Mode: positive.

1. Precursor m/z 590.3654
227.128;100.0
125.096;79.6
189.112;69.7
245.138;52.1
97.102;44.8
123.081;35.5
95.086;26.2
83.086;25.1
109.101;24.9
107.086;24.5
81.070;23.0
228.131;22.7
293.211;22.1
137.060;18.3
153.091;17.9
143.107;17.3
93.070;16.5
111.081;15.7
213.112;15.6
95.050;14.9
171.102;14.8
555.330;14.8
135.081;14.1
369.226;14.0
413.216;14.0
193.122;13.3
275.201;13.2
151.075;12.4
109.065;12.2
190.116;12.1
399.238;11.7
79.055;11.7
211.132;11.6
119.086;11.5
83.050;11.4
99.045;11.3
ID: Ion formula probably C26H57NO11P+. Another ion of the same compound would help confirm this. Confidence 0.61. Eluted at 4.7 min.
Assigned peaks: 555.330: C26H52O10P+ (H2O + NH3 lost); 293.211: C18H29O3+; 275.201: C18H27O2+; 245.138: C12H21O5+; 227.128: C12H19O4+; 213.112: C11H17O4+; 211.132: C12H19O3+; 193.122: C12H17O2+; 189.112: C9H17O4+; 171.102: C9H15O3+; 153.091: C9H13O2+; 151.075: C9H11O2+; 143.107: C8H15O2+; 137.060: C8H9O2+; 125.096: C8H13O+; 119.086: C9H11+; 111.081: C7H11O+; 109.101: C8H13+; 109.065: C7H9O+; 107.086: C8H11+; 99.045: C5H7O2+; 97.102: C7H13+; 95.086: C7H11+; 95.050: C6H7O+; 93.070: C7H9+; 83.086: C6H11+; 83.050: C5H7O+; 81.070: C6H9+; 79.055: C6H7+

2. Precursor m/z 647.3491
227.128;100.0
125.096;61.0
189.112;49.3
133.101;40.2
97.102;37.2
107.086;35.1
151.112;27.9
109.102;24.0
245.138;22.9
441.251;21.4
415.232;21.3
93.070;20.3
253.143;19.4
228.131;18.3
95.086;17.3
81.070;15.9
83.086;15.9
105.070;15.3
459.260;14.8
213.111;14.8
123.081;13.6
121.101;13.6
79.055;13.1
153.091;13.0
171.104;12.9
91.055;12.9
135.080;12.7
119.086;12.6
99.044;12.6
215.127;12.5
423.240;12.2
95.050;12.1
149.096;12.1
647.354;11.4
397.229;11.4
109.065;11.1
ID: Low-mass fragments fit 133.101 C10H13+, 125.096 C8H13O+, 121.101 C9H13+, 119.086 C9H11+, 109.102 C8H13+, 109.065 C7H9O+, 107.086 C8H11+, 105.070 C8H9+, 99.044 C5H7O2+, 97.102 C7H13+, 95.086 C7H11+, 95.050 C6H7O+, 93.070 C7H9+, 91.055 C7H7+, 83.086 C6H11+, 81.070 C6H9+, 79.055 C6H7+. Eluted at 4.7 min.

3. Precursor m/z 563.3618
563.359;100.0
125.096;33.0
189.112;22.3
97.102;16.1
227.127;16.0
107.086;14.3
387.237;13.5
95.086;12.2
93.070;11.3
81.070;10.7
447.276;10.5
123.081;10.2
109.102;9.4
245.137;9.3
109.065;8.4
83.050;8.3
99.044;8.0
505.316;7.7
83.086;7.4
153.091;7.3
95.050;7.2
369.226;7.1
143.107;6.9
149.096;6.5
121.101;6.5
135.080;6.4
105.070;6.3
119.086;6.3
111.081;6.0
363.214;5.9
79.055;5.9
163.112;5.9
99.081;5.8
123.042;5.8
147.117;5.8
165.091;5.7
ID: Low-mass fragments fit 163.112 C11H15O+, 149.096 C10H13O+, 147.117 C11H15+, 143.107 C8H15O2+, 125.096 C8H13O+, 121.101 C9H13+, 119.086 C9H11+, 111.081 C7H11O+, 109.102 C8H13+, 109.065 C7H9O+, 107.086 C8H11+, 105.070 C8H9+, 99.081 C6H11O+, 99.044 C5H7O2+, 97.102 C7H13+, 95.086 C7H11+, 95.050 C6H7O+, 93.070 C7H9+, 83.086 C6H11+, 83.050 C5H7O+, 81.070 C6H9+, 79.055 C6H7+. Eluted at 4.8 min.

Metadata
Listed for the study as a whole: Homo sapiens, environmental samples
Mass spectrometer: Orbitrap (Q-Exactive)
Study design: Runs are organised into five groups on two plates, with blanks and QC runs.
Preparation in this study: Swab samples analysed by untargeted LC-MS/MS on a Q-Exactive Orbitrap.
Run details: material: swab
MassIVE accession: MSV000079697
